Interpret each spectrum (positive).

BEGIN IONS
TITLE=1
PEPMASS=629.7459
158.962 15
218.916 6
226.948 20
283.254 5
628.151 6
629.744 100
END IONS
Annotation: Likely inorganic or metal-containing ion. (p = 0.65). It comes off at 9.8 min.

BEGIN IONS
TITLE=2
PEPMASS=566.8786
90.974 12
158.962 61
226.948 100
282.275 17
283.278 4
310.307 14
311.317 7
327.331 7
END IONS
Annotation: Likely inorganic or metal-containing ion. (p = 0.80). It comes off at 9.8 min.

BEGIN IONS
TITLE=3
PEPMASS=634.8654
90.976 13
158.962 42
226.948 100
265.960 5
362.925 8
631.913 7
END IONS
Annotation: Likely inorganic or metal-containing ion. (p = 0.80). It comes off at 10.0 min.

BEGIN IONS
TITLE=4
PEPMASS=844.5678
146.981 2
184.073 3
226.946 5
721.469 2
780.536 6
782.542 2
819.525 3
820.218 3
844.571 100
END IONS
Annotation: Best ion formula, uncertain: C45H83NO11P+. This scan alone may not settle the call. It comes off at 10.0 min.

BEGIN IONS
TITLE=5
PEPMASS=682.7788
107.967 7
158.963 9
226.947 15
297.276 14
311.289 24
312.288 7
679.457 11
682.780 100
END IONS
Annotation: Likely inorganic or metal-containing ion. This scan alone may not settle the call. (p = 0.75). It comes off at 10.1 min.

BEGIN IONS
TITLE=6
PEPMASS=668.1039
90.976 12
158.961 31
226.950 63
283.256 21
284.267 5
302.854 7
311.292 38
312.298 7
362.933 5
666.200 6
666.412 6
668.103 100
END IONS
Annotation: Likely inorganic or metal-containing ion. This scan alone may not settle the call. (p = 0.78). It comes off at 10.2 min.

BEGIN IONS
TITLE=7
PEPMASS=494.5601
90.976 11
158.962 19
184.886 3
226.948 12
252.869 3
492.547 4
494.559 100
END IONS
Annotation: Likely inorganic or metal-containing ion. (p = 0.80). It comes off at 10.2 min.

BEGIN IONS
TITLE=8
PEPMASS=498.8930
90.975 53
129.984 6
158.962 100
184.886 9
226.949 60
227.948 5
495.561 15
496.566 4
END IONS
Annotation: Likely inorganic or metal-containing ion. (p = 0.80). It comes off at 10.3 min.

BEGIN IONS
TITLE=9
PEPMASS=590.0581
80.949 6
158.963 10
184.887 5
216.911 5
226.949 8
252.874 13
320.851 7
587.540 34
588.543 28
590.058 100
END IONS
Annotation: Likely inorganic or metal-containing ion. (p = 0.80). It comes off at 10.3 min.

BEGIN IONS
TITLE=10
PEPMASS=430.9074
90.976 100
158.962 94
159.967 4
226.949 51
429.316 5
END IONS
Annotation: Likely inorganic or metal-containing ion. (p = 0.80). It comes off at 10.4 min.

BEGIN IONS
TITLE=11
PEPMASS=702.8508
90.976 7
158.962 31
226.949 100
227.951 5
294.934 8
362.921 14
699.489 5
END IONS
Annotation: Likely salt cluster ion: C7H14O21P2Na9+. (p = 0.82). It comes off at 10.4 min.

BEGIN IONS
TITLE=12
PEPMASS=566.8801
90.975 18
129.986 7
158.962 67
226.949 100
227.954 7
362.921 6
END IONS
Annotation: Likely inorganic or metal-containing ion. (p = 0.80). It comes off at 10.4 min.

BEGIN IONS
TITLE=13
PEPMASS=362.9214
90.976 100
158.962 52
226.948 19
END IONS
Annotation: Likely inorganic or metal-containing ion. (p = 0.80). It comes off at 10.5 min.

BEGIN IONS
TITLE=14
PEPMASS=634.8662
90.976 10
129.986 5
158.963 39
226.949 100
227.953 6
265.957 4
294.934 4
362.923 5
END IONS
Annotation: Likely inorganic or metal-containing ion. (p = 0.80). It comes off at 10.5 min.

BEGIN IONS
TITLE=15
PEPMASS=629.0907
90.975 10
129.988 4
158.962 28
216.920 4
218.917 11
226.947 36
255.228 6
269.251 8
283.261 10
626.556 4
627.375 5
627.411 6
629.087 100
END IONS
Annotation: Likely inorganic or metal-containing ion. (p = 0.80). It comes off at 10.7 min.

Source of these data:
Species: Mus musculus
Acquired on: impact
Preparation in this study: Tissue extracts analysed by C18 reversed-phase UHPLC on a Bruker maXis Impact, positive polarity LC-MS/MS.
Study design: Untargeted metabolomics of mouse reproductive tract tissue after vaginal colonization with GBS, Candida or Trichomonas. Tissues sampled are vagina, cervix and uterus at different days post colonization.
Sample: treatment: GBS colonization; material: uterus; method: C18 RP-UHPLC positive maXis Impact
Repository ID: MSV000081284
